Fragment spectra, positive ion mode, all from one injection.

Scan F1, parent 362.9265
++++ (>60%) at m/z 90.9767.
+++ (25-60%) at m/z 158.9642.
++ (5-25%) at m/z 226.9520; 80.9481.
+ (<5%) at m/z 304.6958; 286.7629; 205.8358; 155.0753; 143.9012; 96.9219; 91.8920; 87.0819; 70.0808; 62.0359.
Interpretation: Likely inorganic or metal-containing ion. (p = 0.80). tR 245 s.

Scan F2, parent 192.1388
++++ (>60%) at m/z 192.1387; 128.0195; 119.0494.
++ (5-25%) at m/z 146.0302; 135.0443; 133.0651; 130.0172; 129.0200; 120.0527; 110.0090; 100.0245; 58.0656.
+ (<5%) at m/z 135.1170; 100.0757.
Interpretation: Likely DEET, CCN(CC)C(=O)c1cccc(C)c1 (C12H17NO, [M+H]+). (p = 0.89). tR 248 s.
Candidates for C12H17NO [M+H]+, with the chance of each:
DEET, CCN(CC)C(=O)c1cccc(C)c1 (0.89)
N,N-diethyl-4-methylbenzamide, CCN(CC)C(=O)c1ccc(C)cc1 (0.04)
not listed (0.07)
Annotated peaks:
192.1387 C12H18NO+ (precursor)
133.0651 C9H9O+ (C3H9N lost)
119.0494 C8H7O+ (piece *C(=O)c1cccc(C)c1)
100.0757 C5H10NO+ (piece *C(=O)N(CC)CC)
58.0656 C3H8N+

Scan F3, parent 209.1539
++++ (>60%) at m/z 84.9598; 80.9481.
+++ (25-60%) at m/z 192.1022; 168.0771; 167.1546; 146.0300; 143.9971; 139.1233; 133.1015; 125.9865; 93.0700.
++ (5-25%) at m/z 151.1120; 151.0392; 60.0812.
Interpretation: The ion is C13H21O2+. This scan alone may not settle the call. Some main peaks are unassigned, so the spectrum may be mixed. tR 250 s.

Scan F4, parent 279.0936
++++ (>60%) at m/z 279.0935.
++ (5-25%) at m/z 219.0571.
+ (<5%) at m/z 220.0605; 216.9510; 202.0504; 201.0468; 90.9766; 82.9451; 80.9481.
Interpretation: Ion formula probably C18H16OP+. tR 251 s.

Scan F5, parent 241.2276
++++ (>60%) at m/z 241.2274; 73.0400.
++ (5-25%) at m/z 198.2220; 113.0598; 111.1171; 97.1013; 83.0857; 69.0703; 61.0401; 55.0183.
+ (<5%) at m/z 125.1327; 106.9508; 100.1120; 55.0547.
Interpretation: Ion C14H29N2O+, likely [M+H]+ of C14H28N2O; structure open. (p = 0.89). tR 252 s.
Candidates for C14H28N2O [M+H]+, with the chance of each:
4-undecylimidazolidin-2-one, CCCCCCCCCCCC1CNC(=O)N1 (0.08)
5,5-dipentyl-1,3-diazinan-2-one, CCCCCC1(CCCCC)CNC(=O)NC1 (0.07)
4,5,6-tri(propan-2-yl)-1,3-diazepan-2-one, CC(C)C1CNC(=O)NC(C(C)C)C1C(C)C (0.04)
CCCCCC1(CCCCC)CCNC(=O)N1 (in silico) (0.03)
not listed (0.78)
Annotated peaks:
241.2274 C14H29N2O+ (precursor)
198.2220 C13H28N+ (HNCO lost)
111.1171 C8H15+
97.1013 C7H13+
83.0857 C6H11+
73.0400 C2H5N2O+
69.0703 C5H9+
55.0547 C4H7+
55.0183 C3H3O+

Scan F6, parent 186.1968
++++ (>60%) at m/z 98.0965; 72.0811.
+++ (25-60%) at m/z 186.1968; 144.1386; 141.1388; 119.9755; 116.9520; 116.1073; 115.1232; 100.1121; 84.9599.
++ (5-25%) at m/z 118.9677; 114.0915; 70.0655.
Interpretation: Ion C10H24N3+, likely [M+H]+ of C10H23N3; structure open. (p = 0.81). tR 258 s.
Annotated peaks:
186.1968 C10H24N3+ (precursor)
141.1388 C8H17N2+ (C2H7N lost)
115.1232 C6H15N2+ (C4H9N lost)
100.1121 C6H14N+ (C4H10N2 lost)
98.0965 C6H12N+ (C4H12N2 lost)
72.0811 C4H10N+
70.0655 C4H8N+

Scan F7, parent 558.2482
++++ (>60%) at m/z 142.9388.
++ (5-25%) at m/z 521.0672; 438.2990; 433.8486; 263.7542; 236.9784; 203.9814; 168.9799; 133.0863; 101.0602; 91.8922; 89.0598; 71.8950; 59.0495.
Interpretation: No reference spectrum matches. No formula scored well. Fragments with one fitting formula: 133.0863 C6H13O3+, 101.0602 C5H9O2+, 89.0598 C4H9O2+, 59.0495 C3H7O+. tR 261 s.

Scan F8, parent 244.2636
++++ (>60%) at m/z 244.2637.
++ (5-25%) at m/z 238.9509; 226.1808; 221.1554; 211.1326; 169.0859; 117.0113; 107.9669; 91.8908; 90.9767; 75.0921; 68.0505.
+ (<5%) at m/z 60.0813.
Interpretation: The ion is C15H34NO+. This scan alone may not settle the call. tR 262 s.

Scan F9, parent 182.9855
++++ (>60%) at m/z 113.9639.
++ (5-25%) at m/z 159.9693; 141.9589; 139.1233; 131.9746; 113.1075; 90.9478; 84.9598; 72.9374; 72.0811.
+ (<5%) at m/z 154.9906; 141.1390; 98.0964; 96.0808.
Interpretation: Likely inorganic or metal-containing ion. (p = 0.80). tR 263 s.

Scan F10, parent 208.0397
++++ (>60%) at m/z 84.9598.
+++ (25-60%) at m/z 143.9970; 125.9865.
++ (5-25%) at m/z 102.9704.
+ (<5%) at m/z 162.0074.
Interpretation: Likely calcium adduct ion: CaC7H10N3O2+. (p = 0.80). tR 265 s.

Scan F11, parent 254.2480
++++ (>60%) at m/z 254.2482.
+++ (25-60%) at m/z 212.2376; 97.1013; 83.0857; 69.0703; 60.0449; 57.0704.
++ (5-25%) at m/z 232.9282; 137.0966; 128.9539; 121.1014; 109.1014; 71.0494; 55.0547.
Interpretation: Ion C16H32NO+, likely [M+H]+ of C16H31NO; structure open. (p = 0.87). tR 265 s.
Candidates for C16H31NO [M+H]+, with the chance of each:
N-[(E)-tetradec-2-enyl]acetamide, CCCCCCCCCCCC=CCNC(C)=O (0.22)
not listed (0.78)
Annotated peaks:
254.2482 C16H32NO+ (precursor)
212.2376 C14H30N+ (C2H2O lost)
137.0966 C9H13O+
121.1014 C9H13+
109.1014 C8H13+
97.1013 C7H13+
83.0857 C6H11+
71.0494 C4H7O+
69.0703 C5H9+
60.0449 C2H6NO+
57.0704 C4H9+
55.0547 C4H7+

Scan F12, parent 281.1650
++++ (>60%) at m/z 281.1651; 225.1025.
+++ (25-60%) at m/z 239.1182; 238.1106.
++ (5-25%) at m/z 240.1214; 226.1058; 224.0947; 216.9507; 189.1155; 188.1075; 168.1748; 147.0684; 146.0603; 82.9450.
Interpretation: Ion formula probably C18H21N2O+. (p = 0.73). tR 267 s.
Annotated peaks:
281.1651 C18H21N2O+ (precursor)
239.1182 C15H15N2O+ (C3H6 lost)
238.1106 C15H14N2O+•
225.1025 C14H13N2O+ (C4H8 lost)
188.1075 C12H14NO+ (C6H7N lost)
147.0684 C9H9NO+•
146.0603 C9H8NO+

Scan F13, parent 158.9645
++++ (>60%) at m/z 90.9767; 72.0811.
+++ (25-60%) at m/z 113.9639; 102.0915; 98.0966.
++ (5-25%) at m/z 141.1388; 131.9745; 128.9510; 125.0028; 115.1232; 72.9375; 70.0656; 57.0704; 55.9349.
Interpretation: Likely inorganic or metal-containing ion. This scan alone may not settle the call. (p = 0.78). tR 267 s.

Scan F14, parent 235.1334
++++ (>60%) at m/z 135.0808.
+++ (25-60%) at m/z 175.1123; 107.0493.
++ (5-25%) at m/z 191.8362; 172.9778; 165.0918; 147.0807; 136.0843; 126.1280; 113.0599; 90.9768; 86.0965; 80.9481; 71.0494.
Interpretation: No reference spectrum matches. No formula scored well. Mass differences fit C2H4O2 to 175.1123. Fragments with one fitting formula: 165.0918 C10H13O2+, 135.0808 C9H11O+, 126.1280 C8H16N+, 113.0599 C6H9O2+, 107.0493 C7H7O+, 86.0965 C5H12N+, 71.0494 C4H7O+. Commonly read as 86.0965 (leucine or isoleucine immonium), though other structures fit. tR 268 s.

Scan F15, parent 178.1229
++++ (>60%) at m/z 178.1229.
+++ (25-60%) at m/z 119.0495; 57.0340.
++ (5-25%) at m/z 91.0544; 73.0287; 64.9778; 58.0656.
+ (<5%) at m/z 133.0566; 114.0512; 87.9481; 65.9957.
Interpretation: Ion C11H16NO+, likely [M+H]+ of C11H15NO; structure open. This scan alone may not settle the call. (p = 0.92). tR 270 s.
Annotated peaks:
178.1229 C11H16NO+ (precursor)
119.0495 C8H7O+ (C3H9N lost)
91.0544 C7H7+ (C4H9NO lost)
58.0656 C3H8N+
57.0340 C3H5O+

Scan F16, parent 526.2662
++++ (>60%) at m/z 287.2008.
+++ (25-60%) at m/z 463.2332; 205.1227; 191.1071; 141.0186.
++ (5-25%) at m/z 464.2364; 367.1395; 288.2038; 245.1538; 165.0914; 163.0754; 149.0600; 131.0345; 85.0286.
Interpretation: Ion C26H40NO10+, likely [M+NH4]+ of C26H36O10; structure open. (p = 0.86). tR 270 s.
Annotated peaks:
463.2332 C25H35O8+ (CH5NO2 lost)
367.1395 C18H23O8+
287.2008 C19H27O2+
245.1538 C16H21O2+
205.1227 C13H17O2+
191.1071 C12H15O2+
165.0914 C10H13O2+
163.0754 C10H11O2+
149.0600 C9H9O2+
141.0186 C6H5O4+
131.0345 C5H7O4+
85.0286 C4H5O2+

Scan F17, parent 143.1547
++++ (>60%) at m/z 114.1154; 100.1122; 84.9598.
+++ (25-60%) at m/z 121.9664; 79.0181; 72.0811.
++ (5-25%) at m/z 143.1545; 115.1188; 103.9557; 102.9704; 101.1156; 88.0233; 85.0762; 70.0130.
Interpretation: Ion C8H19N2+, likely [M+H]+ of C8H18N2; structure open. (p = 0.74). tR 271 s.
Annotated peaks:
143.1545 C8H19N2+ (precursor)
100.1122 C6H14N+ (C2H5N lost)
85.0762 C4H9N2+ (C4H10 lost)
72.0811 C4H10N+ (C4H9N lost)

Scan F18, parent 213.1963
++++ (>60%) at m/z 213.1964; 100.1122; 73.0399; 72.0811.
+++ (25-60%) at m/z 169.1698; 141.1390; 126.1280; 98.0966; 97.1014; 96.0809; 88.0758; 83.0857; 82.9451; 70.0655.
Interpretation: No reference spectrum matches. Formula candidates: C12H25N2O+ (92% of fragment height). Top candidate: [M+H]+ of C12H24N2O. If C12H25N2O+: fragments: 169.1698 C10H21N2+, 141.1390 C8H17N2+, 126.1280 C8H16N+, 100.1122 C6H14N+, 98.0966 C6H12N+, 97.1014 C7H13+, 96.0809 C6H10N+, 88.0758 C4H10NO+, 83.0857 C6H11+, 73.0399 C2H5N2O+, 72.0811 C4H10N+, 70.0655 C4H8N+. tR 271 s.

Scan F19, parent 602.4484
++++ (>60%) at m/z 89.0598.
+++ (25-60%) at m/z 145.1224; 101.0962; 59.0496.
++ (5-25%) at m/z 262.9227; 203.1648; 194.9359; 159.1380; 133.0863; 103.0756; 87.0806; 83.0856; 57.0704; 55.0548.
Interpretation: [M+NH4]+ of C29H60O11; a weak lead is CCCCCOCCOCCOCCOCCOCCOCCOCCOCCOCCOCCOCCCC or something close to it. (p = 0.52). tR 273 s.
Annotated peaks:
203.1648 C11H23O3+
159.1380 C9H19O2+
145.1224 C8H17O2+
133.0863 C6H13O3+
103.0756 C5H11O2+
101.0962 C6H13O+
89.0598 C4H9O2+
87.0806 C5H11O+
83.0856 C6H11+
59.0496 C3H7O+
57.0704 C4H9+
55.0548 C4H7+

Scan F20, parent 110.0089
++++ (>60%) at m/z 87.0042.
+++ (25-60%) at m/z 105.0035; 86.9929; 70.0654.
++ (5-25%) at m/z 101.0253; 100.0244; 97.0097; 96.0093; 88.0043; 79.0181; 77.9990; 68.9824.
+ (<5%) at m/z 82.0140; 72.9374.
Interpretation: Likely magnesium adduct ion: MgC3H4NO2+. (p = 0.78). tR 275 s.

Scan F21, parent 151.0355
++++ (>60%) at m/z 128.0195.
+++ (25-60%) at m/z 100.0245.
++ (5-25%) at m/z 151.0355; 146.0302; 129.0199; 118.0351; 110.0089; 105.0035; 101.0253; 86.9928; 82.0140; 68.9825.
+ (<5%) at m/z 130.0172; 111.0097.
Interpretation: Likely magnesium adduct ion: MgC5H7N2O2+. (p = 0.79). tR 276 s.

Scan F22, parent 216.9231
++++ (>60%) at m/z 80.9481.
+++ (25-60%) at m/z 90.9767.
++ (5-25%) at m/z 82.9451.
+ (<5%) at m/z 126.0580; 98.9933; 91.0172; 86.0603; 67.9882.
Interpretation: Likely salt cluster ion: C2O2ClF3Na3+. (p = 0.97). tR 279 s.

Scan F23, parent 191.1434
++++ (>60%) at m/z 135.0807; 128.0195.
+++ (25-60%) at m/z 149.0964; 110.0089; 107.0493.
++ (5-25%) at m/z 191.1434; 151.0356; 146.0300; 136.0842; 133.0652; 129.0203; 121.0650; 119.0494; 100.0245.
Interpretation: Ion formula probably C13H19O+. The call may need more than this one scan. (p = 0.84). tR 280 s.
Annotated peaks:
191.1434 C13H19O+ (precursor)
149.0964 C10H13O+ (C3H6 lost)
135.0807 C9H11O+ (C4H8 lost)
133.0652 C9H9O+ (C4H10 lost)
121.0650 C8H9O+ (C5H10 lost)
119.0494 C8H7O+ (C5H12 lost)
107.0493 C7H7O+ (C6H12 lost)

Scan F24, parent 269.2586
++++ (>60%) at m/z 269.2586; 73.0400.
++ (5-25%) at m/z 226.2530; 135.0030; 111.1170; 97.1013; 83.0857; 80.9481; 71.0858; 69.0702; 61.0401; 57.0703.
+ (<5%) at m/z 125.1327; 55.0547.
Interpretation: Ion C16H33N2O+, likely [M+H]+ of C16H32N2O; structure open. (p = 0.81). tR 281 s.
Annotated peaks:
269.2586 C16H33N2O+ (precursor)
226.2530 C15H32N+ (HNCO lost)
125.1327 C9H17+
111.1170 C8H15+
97.1013 C7H13+
83.0857 C6H11+
73.0400 C2H5N2O+
71.0858 C5H11+
69.0702 C5H9+
57.0703 C4H9+
55.0547 C4H7+

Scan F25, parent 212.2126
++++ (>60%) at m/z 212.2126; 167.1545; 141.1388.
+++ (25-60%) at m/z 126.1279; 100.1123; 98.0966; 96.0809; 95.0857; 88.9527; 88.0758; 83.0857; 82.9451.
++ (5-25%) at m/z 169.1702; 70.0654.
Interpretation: Ion C12H26N3+, likely [M+H]+ of C12H25N3; structure open. (p = 0.85). tR 281 s.
Annotated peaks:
212.2126 C12H26N3+ (precursor)
169.1702 C10H21N2+ (C2H5N lost)
167.1545 C10H19N2+ (C2H7N lost)
141.1388 C8H17N2+ (C4H9N lost)
126.1279 C8H16N+ (C4H10N2 lost)
100.1123 C6H14N+
98.0966 C6H12N+
96.0809 C6H10N+
95.0857 C7H11+
83.0857 C6H11+
70.0654 C4H8N+

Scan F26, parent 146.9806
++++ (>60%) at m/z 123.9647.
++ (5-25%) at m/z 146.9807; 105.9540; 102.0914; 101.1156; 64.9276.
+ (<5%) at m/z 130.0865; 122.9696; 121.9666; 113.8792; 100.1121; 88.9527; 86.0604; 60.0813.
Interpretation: Likely inorganic or metal-containing ion. (p = 0.80). tR 282 s.

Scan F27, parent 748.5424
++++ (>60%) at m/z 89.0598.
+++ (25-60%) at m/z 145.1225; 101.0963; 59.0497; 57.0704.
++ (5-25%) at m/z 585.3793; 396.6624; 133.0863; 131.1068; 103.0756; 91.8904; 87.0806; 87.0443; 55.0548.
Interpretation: Ion C36H78NO14+, likely [M+NH4]+ of C36H74O14; structure open. (p = 0.89). tR 283 s.
Annotated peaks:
145.1225 C8H17O2+
133.0863 C6H13O3+
131.1068 C7H15O2+
103.0756 C5H11O2+
101.0963 C6H13O+
89.0598 C4H9O2+
87.0806 C5H11O+
87.0443 C4H7O2+
59.0497 C3H7O+
57.0704 C4H9+
55.0548 C4H7+

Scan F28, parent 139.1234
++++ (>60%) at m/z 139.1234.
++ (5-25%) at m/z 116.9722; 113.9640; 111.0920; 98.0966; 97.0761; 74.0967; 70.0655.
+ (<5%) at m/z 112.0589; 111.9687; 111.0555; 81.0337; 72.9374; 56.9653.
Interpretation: Ion formula probably C8H15N2+. The call may need more than this one scan. (p = 0.73). tR 284 s.
Annotated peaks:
139.1234 C8H15N2+ (precursor)
111.0920 C6H11N2+ (C2H4 lost)
98.0966 C6H12N+ (C2H3N lost)
97.0761 C5H9N2+ (C3H6 lost)
74.0967 C4H12N+ (C4H3N lost)
70.0655 C4H8N+ (C4H7N lost)

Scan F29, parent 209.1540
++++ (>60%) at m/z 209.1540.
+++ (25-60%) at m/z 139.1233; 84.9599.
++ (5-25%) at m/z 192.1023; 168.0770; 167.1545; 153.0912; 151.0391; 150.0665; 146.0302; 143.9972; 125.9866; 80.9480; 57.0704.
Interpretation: Ion formula probably C13H21O2+. The call may need more than this one scan. Some main peaks are unassigned, so the spectrum may be mixed. tR 285 s.

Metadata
Organism: Homo sapiens
Instrument: Q Exactive
Material: serum
Project: U19 T1000 Serum Untargeted Metabolomics
